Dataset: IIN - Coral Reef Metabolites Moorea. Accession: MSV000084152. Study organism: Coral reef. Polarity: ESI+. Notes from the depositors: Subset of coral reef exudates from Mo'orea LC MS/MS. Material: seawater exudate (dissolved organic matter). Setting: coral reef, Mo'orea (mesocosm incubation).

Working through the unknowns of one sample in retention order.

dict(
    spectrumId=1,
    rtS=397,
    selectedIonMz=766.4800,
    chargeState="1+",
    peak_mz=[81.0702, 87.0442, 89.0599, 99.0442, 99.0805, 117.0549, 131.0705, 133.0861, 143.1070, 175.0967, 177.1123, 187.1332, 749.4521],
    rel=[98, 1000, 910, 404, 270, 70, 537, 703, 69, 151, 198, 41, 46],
    annotation=["C6H9+", "C4H7O2+", "C4H9O2+", "C5H7O2+", "C6H11O+", "C5H9O3+", "C6H11O3+", "C6H13O3+", "C8H15O2+", "C8H15O4+", "C8H17O4+", "C10H19O3+", "C34H69O17+"]
)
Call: Ion C34H72NO17+, likely [M+NH4]+ of C34H68O17; structure open.

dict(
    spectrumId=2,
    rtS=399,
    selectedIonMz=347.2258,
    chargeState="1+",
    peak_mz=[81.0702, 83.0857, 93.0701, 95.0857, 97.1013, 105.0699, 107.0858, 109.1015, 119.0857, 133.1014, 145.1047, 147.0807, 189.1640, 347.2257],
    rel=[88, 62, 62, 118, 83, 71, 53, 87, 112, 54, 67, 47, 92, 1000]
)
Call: Fragments with one fitting formula: 133.1014 C10H13+, 119.0857 C9H11+, 109.1015 C8H13+, 107.0858 C8H11+, 105.0699 C8H9+, 97.1013 C7H13+, 95.0857 C7H11+, 93.0701 C7H9+, 83.0857 C6H11+, 81.0702 C6H9+. Formula candidates: C18H35O4S+ (92% of fragment height). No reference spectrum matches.

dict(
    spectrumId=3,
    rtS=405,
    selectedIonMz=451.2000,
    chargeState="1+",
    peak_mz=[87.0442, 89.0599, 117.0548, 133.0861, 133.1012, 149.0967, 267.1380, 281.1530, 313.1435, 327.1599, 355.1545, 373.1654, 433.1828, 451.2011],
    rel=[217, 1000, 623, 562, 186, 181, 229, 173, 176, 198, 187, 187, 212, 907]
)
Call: Fragments with one fitting formula: 149.0967 C10H13O+, 133.1012 C10H13+, 133.0861 C6H13O3+, 117.0548 C5H9O3+, 89.0599 C4H9O2+, 87.0442 C4H7O2+. Often a marker: 133.0861 (polyethylene glycol unit), 89.0599 (polyethylene glycol unit); isomers are possible. Formula candidates: C23H32ClN2O5+ (91% of fragment height). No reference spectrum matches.

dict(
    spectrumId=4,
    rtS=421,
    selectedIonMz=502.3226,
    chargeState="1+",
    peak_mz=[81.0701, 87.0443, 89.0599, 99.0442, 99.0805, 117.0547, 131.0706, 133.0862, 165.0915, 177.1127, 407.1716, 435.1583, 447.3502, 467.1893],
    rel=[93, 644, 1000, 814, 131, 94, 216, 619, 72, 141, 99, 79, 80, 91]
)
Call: Formula candidates: C22H48NO11+ (73% of fragment height). If right, neutral C22H44O11, [M+NH4]+. Assuming C22H48NO11+: main product ions: 177.1127 C8H17O4+, 165.0915 C10H13O2+, 133.0862 C6H13O3+, 131.0706 C6H11O3+, 117.0547 C5H9O3+, 99.0805 C6H11O+, 99.0442 C5H7O2+, 89.0599 C4H9O2+, 87.0443 C4H7O2+, 81.0701 C6H9+. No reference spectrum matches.

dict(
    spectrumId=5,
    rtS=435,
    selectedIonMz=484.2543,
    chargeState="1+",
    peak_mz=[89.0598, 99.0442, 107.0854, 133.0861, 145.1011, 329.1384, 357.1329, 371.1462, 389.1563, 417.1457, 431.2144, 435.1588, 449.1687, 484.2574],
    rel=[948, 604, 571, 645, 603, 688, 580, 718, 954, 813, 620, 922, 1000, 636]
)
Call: The ion is C24H38NO9+.

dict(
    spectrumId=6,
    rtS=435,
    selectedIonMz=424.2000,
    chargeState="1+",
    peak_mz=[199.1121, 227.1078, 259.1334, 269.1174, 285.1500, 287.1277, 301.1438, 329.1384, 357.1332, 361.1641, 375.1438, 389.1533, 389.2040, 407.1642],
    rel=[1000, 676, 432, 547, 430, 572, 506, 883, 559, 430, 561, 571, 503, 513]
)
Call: Formula candidates: C20H31N3O5P+ (70% of fragment height). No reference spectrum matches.

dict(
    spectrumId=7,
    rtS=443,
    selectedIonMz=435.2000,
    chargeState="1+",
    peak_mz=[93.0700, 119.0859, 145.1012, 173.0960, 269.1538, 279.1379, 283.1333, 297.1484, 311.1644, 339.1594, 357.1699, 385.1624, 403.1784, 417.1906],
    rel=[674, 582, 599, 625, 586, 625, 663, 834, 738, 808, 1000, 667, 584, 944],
    annotation=["C7H9+", "C9H11+", "C11H13+", "C12H13O+", "C18H21O2+", "", "C18H19O3+", "C19H21O3+", "C20H23O3+", "C21H23O4+", "C21H25O5+", "", "", "C23H29O7+"]
)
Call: Ion C23H31O8+, likely [M+H]+ of C23H30O8; structure open. Class: Prenol lipids.

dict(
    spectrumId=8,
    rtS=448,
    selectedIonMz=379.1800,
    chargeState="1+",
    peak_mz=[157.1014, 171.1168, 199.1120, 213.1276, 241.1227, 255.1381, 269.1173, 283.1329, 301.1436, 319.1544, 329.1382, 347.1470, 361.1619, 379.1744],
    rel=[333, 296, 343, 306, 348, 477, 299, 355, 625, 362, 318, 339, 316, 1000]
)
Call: Reads as calcium adduct ion (CaC16H34NO4Cl+).

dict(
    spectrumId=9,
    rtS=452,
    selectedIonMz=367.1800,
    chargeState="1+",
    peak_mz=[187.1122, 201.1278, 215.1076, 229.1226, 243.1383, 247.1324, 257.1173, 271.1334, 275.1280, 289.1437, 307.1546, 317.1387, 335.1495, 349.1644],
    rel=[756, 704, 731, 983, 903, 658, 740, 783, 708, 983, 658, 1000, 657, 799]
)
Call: Reads as calcium adduct ion (CaC18H31O5+).

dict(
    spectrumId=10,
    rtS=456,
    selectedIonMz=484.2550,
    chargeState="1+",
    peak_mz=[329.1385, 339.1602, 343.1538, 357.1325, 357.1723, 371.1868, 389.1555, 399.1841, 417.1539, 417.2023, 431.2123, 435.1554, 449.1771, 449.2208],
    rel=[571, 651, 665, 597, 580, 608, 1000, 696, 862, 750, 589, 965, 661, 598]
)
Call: The ion is C24H38NO9+. Some main peaks are unassigned, so the spectrum may be mixed.

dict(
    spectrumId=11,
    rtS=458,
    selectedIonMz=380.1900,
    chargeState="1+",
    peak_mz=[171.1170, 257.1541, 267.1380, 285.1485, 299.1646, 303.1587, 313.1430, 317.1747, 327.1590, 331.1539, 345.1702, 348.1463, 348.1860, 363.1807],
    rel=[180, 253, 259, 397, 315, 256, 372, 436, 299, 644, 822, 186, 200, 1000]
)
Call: Fragments with one fitting formula: 171.1170 C13H15+. Formula: undetermined. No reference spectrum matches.

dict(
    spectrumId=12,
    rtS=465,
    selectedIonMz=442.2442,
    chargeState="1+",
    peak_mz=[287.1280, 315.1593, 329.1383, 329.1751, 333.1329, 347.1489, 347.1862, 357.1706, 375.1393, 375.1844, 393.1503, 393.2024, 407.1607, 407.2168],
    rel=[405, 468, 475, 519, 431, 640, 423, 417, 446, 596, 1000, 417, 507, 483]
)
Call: Ion C22H36NO8+, likely [M+NH4]+ of C22H32O8; structure open. Some main peaks are unassigned, so the spectrum may be mixed.

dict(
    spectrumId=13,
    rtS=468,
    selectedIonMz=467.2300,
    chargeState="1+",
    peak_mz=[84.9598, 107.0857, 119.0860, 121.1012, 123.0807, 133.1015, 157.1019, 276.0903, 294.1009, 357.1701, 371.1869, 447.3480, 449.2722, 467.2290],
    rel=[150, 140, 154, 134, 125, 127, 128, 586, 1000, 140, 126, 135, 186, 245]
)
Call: Fragments with one fitting formula: 157.1019 C12H13+, 133.1015 C10H13+, 123.0807 C8H11O+, 121.1012 C9H13+, 119.0860 C9H11+, 107.0857 C8H11+. Formula: undetermined. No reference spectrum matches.

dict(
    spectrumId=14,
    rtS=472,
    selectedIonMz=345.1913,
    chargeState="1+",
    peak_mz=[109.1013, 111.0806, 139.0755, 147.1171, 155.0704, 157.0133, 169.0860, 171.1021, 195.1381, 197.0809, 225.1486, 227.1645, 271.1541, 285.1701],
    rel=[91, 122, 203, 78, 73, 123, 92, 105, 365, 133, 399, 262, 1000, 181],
    annotation=["C8H13+", "C7H11O+", "C8H11O2+", "C11H15+", "C8H11O3+", "C6H5O5+", "C9H13O3+", "C9H15O3+", "C12H19O2+", "C10H13O4+", "C13H21O3+", "C13H23O3+", "C14H23O5+", "C15H25O5+"]
)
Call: Ion C17H29O7+, likely [M+H]+ of C17H28O7; structure open.

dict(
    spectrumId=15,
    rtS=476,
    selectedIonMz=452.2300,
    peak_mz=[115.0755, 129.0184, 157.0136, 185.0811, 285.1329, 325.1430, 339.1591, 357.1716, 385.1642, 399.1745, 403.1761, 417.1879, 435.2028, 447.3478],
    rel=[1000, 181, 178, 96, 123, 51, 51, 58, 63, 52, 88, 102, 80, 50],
    annotation=["C6H11O2+", "C5H5O4+", "C6H5O5+", "C9H13O4+", "C14H21O6+", "C20H21O4+", "C21H23O4+", "", "C22H25O6+", "", "C22H27O7+", "", "C23H31O8+", ""]
)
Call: Ion formula probably C23H34NO8+.

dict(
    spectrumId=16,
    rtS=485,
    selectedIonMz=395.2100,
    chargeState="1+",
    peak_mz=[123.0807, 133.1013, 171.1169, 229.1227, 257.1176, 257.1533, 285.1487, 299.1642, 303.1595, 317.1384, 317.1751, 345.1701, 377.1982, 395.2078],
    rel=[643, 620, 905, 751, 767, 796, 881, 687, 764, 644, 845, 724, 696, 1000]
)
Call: Reads as calcium adduct ion (CaC18H33N3O4+).

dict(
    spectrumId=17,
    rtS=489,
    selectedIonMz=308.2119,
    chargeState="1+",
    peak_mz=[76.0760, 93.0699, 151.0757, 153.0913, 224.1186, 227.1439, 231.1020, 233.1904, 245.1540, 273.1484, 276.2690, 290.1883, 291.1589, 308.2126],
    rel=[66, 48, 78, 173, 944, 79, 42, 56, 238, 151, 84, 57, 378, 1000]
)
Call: Fragments with one fitting formula: 93.0699 C7H9+, 76.0760 C3H10NO+. Formula: undetermined. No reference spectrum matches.

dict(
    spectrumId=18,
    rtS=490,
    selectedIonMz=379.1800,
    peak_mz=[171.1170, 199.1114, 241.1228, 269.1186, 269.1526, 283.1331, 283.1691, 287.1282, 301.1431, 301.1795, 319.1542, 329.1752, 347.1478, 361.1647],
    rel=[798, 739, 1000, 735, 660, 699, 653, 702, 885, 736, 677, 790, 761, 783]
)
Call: Reads as calcium adduct ion (CaC16H34NO4Cl+).

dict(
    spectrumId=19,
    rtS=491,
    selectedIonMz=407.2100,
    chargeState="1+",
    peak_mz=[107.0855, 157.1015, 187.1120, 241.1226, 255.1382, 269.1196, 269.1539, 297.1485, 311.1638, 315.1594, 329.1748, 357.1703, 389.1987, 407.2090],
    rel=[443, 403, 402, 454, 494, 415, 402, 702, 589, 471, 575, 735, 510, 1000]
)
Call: Reads as calcium adduct ion (CaC16H36N4O3Cl+).

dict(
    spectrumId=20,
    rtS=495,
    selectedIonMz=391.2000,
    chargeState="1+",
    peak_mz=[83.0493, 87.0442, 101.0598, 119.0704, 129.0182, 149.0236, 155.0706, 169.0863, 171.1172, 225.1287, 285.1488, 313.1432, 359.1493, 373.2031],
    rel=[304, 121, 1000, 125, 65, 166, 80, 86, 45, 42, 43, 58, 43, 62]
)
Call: Fragments with one fitting formula: 155.0706 C8H11O3+, 119.0704 C5H11O3+, 101.0598 C5H9O2+, 87.0442 C4H7O2+, 83.0493 C5H7O+. Formula: undetermined. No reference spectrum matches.

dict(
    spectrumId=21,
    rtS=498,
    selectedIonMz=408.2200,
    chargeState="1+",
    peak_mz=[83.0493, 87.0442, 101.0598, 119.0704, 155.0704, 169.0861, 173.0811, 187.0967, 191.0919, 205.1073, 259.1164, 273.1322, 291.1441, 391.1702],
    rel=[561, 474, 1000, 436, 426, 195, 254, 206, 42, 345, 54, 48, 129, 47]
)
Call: Fragments with one fitting formula: 173.0811 C8H13O4+, 155.0704 C8H11O3+, 119.0704 C5H11O3+, 101.0598 C5H9O2+, 87.0442 C4H7O2+, 83.0493 C5H7O+. Formula: undetermined. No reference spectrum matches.

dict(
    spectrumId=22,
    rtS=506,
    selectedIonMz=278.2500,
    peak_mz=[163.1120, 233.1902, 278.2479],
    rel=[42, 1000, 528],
    annotation=["C11H15O+", "C16H25O+", "C18H32NO+ precursor"]
)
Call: Ion formula probably C18H32NO+.

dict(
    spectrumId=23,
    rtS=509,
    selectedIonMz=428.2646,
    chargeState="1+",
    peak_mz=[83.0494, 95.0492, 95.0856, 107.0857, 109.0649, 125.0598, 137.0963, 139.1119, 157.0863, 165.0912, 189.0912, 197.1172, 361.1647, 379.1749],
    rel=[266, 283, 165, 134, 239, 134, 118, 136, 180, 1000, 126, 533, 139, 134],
    annotation=["C5H7O+", "C6H7O+", "C7H11+", "C8H11+", "C7H9O+", "C7H9O2+", "C9H13O+", "C9H15O+", "C8H13O3+", "C10H13O2+", "C12H13O2+", "C11H17O3+", "", ""]
)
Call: Ion C22H38NO7+, likely [M+H]+ of C22H37NO7; structure open.

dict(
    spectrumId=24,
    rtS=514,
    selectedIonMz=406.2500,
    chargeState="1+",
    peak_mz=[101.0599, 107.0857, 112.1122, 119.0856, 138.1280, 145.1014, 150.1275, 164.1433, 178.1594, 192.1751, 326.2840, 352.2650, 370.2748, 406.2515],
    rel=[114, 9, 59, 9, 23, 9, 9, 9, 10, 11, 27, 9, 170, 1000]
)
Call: Precursor loses HPO3 to 326.2840. Fragments with one fitting formula: 164.1433 C11H18N+, 150.1275 C10H16N+, 145.1014 C11H13+, 138.1280 C9H16N+, 119.0856 C9H11+, 112.1122 C7H14N+, 107.0857 C8H11+, 101.0599 C5H9O2+. Formula candidates: C24H37ClNO2+ (97% of fragment height). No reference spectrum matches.

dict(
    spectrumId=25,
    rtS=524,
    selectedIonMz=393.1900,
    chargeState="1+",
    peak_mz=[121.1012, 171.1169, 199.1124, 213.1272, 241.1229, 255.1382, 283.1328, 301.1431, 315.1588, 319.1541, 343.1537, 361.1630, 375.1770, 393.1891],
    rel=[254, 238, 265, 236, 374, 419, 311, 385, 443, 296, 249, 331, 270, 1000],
    annotation=["C9H13+", "C13H15+", "C14H15O+", "C15H17O+", "C16H17O2+", "C17H19O2+", "C18H19O3+", "C18H21O4+", "C19H23O4+", "C18H23O5+", "C20H23O5+", "", "", "C21H29O7+ precursor"]
)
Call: Ion C21H29O7+, likely [M+H]+ of C21H28O7; structure open.

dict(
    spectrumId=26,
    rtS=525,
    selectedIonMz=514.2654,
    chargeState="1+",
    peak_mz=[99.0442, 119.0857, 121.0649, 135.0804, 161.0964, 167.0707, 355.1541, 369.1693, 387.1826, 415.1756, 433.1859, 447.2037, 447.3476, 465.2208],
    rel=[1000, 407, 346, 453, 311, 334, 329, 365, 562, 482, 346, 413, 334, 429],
    annotation=["C5H7O2+", "C9H11+", "C8H9O+", "C9H11O+", "C11H13O+", "C9H11O3+", "", "C22H25O5+", "", "C23H27O7+", "C23H29O8+", "C24H31O8+", "", ""]
)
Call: Ion formula probably C25H40NO10+.

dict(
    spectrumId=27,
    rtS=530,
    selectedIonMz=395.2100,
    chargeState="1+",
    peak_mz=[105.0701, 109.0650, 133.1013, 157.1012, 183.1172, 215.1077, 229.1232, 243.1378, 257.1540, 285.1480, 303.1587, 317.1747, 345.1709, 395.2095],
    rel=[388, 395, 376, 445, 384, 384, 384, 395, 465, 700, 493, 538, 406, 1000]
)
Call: Reads as calcium adduct ion (CaC15H35N2O7+).

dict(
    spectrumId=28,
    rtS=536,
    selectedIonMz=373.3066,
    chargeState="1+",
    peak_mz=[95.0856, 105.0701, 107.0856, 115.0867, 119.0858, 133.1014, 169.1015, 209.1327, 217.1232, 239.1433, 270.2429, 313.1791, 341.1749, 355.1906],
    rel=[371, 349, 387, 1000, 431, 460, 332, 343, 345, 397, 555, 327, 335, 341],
    annotation=["C7H11+", "C8H9+", "C8H11+", "C5H11N2O+", "C9H11+", "C10H13+", "C13H13+", "", "", "", "C16H32NO2+", "", "", ""]
)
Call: Ion formula probably C20H41N2O4+.

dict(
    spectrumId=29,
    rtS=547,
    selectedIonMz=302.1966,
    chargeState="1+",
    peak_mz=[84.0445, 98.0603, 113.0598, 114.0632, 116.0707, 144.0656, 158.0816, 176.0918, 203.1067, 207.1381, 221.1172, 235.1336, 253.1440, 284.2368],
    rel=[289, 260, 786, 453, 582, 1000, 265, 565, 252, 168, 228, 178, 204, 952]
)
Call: Fragments with one fitting formula: 158.0816 C7H12NO3+, 144.0656 C6H10NO3+, 116.0707 C5H10NO2+, 113.0598 C6H9O2+, 98.0603 C5H8NO+, 84.0445 C4H6NO+. Often a marker: 84.0445 (glutamate or glutamine fragment); isomers are possible. Formula: undetermined. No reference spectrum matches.
